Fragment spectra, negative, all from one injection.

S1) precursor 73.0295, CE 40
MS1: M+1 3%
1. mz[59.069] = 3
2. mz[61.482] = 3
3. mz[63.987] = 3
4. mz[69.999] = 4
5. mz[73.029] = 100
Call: Ion formula probably C3H5O2-. Eluted at 19.3 min.

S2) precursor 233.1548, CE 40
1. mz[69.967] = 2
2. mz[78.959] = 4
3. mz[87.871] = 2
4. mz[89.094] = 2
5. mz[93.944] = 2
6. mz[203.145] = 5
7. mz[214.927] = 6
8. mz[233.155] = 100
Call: Losses from the precursor: CH2O to 203.145. Ion formula probably C15H21O2-. The spectrum may be mixed. Eluted at 19.3 min.

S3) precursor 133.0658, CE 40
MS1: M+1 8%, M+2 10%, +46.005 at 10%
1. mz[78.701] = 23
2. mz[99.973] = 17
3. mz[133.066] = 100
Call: Composition C9H9O-; not identified further. May be an in-source fragment. Eluted at 19.3 min.

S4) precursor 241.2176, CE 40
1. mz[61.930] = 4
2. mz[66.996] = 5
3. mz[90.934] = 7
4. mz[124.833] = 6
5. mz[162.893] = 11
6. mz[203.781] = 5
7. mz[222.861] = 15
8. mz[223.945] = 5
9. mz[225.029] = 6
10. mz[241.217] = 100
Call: Ion formula probably C15H29O2-. The spectrum may be mixed. Eluted at 19.3 min.

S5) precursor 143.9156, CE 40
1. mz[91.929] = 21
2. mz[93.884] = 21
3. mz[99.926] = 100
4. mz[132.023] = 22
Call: Reads as inorganic or metal-containing ion. Estimated probability 0.65. Eluted at 19.4 min.

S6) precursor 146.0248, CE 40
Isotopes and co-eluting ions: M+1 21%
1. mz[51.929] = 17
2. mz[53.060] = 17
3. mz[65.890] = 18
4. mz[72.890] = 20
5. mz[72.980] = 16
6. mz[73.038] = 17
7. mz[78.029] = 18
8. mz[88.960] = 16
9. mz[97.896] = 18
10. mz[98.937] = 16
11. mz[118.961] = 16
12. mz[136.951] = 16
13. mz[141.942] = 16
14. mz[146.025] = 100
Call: Ion formula probably C8H4NO2-. Some main peaks are unassigned, so the spectrum may be mixed. Eluted at 19.4 min.

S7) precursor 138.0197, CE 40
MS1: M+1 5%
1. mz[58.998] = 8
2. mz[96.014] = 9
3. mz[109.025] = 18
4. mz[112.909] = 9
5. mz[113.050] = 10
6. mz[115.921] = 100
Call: C6H4NO3-; most likely C6H5NO3 as [M-H]-. No structure assigned. Some main peaks are unassigned, so the spectrum may be mixed. Eluted at 19.4 min.

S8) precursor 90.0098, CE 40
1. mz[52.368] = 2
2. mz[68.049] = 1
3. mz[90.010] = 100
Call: Ion formula probably C4N3-. This ion alone may not settle the call. Eluted at 19.4 min.

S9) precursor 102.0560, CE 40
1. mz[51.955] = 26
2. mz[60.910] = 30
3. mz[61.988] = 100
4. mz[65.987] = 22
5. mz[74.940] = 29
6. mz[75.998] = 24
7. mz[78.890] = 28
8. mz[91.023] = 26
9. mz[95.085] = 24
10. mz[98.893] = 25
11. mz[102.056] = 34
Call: Ion formula probably C4H8NO2-. This scan alone may not settle the call. Some main peaks are unassigned, so the spectrum may be mixed. Eluted at 19.4 min.

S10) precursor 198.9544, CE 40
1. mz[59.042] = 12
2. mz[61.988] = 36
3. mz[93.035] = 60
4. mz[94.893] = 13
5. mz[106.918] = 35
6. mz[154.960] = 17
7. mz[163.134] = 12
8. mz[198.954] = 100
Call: Formula: undetermined. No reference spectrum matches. The spectrum may be mixed. Eluted at 19.4 min.

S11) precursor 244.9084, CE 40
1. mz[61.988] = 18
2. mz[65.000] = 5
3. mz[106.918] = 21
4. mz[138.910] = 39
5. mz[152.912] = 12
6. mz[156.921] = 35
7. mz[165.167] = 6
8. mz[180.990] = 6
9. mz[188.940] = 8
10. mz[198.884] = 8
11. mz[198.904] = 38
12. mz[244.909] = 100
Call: Reads as inorganic or metal-containing ion. Estimated probability 0.80. The spectrum may be mixed. Eluted at 19.4 min.

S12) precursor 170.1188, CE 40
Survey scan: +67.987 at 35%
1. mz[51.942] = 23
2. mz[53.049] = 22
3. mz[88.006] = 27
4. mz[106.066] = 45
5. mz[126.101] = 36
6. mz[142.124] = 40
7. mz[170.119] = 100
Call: Losses from the precursor: CO to 142.124. Assigned ions: 142.124 C8H16NO-, 106.066 C7H8N-. C9H16NO2-; most likely C9H17NO2 as [M-H]-. No structure assigned. Eluted at 19.4 min.

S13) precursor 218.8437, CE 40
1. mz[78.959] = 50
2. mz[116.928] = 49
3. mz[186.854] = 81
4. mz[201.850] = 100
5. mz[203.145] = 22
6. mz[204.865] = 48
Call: Reads as inorganic or metal-containing ion. Estimated probability 0.80. The spectrum may be mixed. Eluted at 19.4 min.

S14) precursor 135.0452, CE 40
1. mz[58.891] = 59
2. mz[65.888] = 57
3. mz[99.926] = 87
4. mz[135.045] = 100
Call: Ion formula probably C8H7O2-. The spectrum may be mixed. Eluted at 19.5 min.

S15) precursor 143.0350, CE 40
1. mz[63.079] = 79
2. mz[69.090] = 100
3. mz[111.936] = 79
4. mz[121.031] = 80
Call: Composition C6H7O4-; not identified further. The spectrum may be mixed. Eluted at 19.5 min.

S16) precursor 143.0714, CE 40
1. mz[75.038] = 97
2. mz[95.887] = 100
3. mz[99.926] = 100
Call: Composition C7H11O3-; not identified further. The spectrum may be mixed. Eluted at 19.5 min.

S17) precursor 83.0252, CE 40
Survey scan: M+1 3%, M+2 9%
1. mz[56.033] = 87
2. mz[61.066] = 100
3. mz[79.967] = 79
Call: Ion formula probably C3H3N2O-. Some main peaks are unassigned, so the spectrum may be mixed. Eluted at 19.5 min.

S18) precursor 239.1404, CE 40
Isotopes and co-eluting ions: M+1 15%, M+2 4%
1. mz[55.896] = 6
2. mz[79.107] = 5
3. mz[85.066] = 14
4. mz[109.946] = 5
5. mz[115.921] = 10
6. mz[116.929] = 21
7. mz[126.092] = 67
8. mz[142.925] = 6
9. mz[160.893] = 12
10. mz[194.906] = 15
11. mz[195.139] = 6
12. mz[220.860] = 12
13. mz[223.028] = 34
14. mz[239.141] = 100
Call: Formula: undetermined. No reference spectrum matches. Eluted at 19.5 min.

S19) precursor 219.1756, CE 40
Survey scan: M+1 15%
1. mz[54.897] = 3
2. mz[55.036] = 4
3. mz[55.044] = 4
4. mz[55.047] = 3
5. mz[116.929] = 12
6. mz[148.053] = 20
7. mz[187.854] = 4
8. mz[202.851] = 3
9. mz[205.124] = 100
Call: Ion formula probably C15H23O-. Some main peaks are unassigned, so the spectrum may be mixed. Eluted at 19.5 min.

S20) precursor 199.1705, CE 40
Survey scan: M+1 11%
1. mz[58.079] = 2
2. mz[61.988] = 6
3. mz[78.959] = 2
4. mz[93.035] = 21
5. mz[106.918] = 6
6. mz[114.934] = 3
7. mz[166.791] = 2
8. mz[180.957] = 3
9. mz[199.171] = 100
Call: Composition C12H23O2-; not identified further. Eluted at 19.5 min.

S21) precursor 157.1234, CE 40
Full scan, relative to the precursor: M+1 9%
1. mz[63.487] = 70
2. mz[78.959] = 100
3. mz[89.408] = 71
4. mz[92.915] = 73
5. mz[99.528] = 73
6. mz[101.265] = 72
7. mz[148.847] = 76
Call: Composition C9H17O2-; not identified further. Some main peaks are unassigned, so the spectrum may be mixed. Eluted at 19.5 min.

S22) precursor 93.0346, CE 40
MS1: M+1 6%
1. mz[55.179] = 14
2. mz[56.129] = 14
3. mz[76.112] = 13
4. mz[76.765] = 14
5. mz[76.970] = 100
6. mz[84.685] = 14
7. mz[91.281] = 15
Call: Ion formula probably C6H5O-. This scan alone may not settle the call. Some main peaks are unassigned, so the spectrum may be mixed. Eluted at 19.6 min.

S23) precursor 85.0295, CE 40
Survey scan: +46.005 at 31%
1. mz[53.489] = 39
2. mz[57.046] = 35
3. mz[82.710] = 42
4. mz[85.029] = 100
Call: Ion formula probably C4H5O2-. This ion alone may not settle the call. Some main peaks are unassigned, so the spectrum may be mixed. Eluted at 19.6 min.

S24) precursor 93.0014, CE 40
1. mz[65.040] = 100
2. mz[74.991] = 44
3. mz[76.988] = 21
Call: Losses from the precursor: H2O to 74.991. Ion formula probably C2H5O2S-. This ion alone may not settle the call. The spectrum may be mixed. Eluted at 19.6 min.

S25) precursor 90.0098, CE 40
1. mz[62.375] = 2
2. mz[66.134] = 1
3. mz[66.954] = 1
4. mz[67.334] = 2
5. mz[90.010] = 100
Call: Ion formula probably C4N3-. This ion alone may not settle the call. Eluted at 19.6 min.

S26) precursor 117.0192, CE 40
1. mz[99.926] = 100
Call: Ion formula probably C4H5O4-. The spectrum may be mixed. Eluted at 19.6 min.

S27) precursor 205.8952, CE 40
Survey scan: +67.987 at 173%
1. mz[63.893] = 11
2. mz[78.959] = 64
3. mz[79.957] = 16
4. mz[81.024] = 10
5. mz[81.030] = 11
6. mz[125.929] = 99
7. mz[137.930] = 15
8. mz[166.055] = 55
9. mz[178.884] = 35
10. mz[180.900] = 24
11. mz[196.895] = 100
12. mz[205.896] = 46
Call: Reads as inorganic or metal-containing ion. Estimated probability 0.80. Eluted at 19.6 min.

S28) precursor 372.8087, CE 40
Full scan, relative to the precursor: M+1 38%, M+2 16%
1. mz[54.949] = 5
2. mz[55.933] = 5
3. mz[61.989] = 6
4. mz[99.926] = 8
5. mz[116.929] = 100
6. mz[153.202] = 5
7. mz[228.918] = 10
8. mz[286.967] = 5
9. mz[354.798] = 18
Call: Reads as inorganic or metal-containing ion. Estimated probability 0.80. Eluted at 19.6 min.

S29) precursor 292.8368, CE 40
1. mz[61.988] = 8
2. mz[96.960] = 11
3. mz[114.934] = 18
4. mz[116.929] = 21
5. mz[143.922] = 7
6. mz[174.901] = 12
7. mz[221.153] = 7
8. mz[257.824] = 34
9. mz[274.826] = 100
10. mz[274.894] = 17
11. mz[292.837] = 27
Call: Reads as inorganic or metal-containing ion. Estimated probability 0.80. Eluted at 19.6 min.

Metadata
Acquired on: Thermo Q Exactive HF-X Orbitrap
Sample: method: negative ion data-dependent MS/MS; run type: pooled QC; material: Blood (serum); chromatography: HILIC; SeQuant ZIC- pHILIC (150 x 2.1mm,5um)
Project: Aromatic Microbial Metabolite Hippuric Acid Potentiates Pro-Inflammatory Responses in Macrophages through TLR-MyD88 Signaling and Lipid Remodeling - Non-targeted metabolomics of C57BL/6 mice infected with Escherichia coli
